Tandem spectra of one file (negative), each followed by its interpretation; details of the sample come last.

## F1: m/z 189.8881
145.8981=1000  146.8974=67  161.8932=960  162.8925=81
Likely inorganic or metal-containing ion. Observed at 457 s. CE 40.

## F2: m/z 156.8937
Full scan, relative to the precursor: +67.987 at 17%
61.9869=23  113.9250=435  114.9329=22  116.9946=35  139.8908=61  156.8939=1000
Likely inorganic or metal-containing ion. Observed at 457 s. CE 40.

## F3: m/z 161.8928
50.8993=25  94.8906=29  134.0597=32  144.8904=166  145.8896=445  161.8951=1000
Likely inorganic or metal-containing ion. The spectrum may be mixed. Observed at 462 s. CE 40.

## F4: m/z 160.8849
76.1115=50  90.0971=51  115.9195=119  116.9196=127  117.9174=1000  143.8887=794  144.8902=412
Likely inorganic or metal-containing ion. The spectrum may be mixed. Observed at 464 s. CE 40.

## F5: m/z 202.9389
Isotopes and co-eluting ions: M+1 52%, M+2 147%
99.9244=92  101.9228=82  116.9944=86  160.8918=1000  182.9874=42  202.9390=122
Likely inorganic or metal-containing ion. Observed at 453 s. CE 40.

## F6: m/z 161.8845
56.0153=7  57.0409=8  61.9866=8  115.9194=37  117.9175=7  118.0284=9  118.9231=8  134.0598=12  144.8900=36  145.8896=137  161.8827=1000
Likely inorganic or metal-containing ion. The spectrum may be mixed. Observed at 459 s. CE 40.

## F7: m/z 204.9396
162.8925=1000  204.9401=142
Likely inorganic or metal-containing ion. Observed at 460 s. CE 40.

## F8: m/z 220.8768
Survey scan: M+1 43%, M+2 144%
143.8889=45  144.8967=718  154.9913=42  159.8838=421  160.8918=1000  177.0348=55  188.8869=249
Likely inorganic or metal-containing ion. Observed at 464 s. CE 40.

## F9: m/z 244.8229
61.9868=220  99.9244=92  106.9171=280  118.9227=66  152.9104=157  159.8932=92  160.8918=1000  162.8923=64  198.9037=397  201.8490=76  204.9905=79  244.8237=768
Likely inorganic or metal-containing ion. The spectrum may be mixed. Observed at 455 s. CE 40.

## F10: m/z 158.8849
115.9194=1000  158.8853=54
Likely inorganic or metal-containing ion. The spectrum may be mixed. Observed at 455 s. CE 40.

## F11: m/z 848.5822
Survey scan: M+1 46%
70.0785=94  78.9575=624  99.9243=65  129.0470=65  170.1423=61  224.0687=101(C7H15NO5P-)  283.2439=283  327.2336=1000(C22H31O2-)  364.1573=61  460.1672=75  460.3181=78(C24H47NO5P-)  478.3317=270(C31H44NO3-)  566.9630=69  788.5625=704
Likely formula C47H82NO7P ([M+HCOO]-, ion C48H83NO9P-). Likely class: Glycerophospholipids. Observed at 453 s. CE 40.

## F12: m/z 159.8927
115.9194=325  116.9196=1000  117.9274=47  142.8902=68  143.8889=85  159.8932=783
Likely inorganic or metal-containing ion. Observed at 454 s. CE 40.

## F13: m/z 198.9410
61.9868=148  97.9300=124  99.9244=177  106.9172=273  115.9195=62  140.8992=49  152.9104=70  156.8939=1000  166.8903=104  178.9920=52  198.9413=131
Likely inorganic or metal-containing ion. The spectrum may be mixed. Observed at 454 s. CE 40.

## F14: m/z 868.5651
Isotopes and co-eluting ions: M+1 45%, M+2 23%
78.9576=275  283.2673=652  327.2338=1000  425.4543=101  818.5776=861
Best ion formula, uncertain: C48H84ClNO8P-. This scan alone may not settle the call. Observed at 464 s. CE 40.

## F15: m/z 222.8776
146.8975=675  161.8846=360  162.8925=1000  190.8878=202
Likely inorganic or metal-containing ion. Observed at 463 s. CE 40.

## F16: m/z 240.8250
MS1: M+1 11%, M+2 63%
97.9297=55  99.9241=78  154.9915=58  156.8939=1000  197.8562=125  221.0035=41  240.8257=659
Likely inorganic or metal-containing ion. Observed at 455 s. CE 40.

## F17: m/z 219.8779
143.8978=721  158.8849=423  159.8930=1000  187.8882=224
Likely inorganic or metal-containing ion. Observed at 464 s. CE 40.

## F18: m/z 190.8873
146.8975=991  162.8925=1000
Likely inorganic or metal-containing ion. Observed at 463 s. CE 40.

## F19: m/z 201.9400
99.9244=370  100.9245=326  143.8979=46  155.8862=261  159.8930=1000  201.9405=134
Likely inorganic or metal-containing ion. The spectrum may be mixed. Observed at 452 s. CE 40.

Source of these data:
Species: Mus musculus
Mass spectrometer: Thermo Q Exactive Plus Orbitrap
Treatment: sham surgery (control)
Time: 8 weeks post-surgery
Method: negative ion mode, reversed phase C18
Genotype: Fgf21 floxed control (wild type)
Material: heart
Run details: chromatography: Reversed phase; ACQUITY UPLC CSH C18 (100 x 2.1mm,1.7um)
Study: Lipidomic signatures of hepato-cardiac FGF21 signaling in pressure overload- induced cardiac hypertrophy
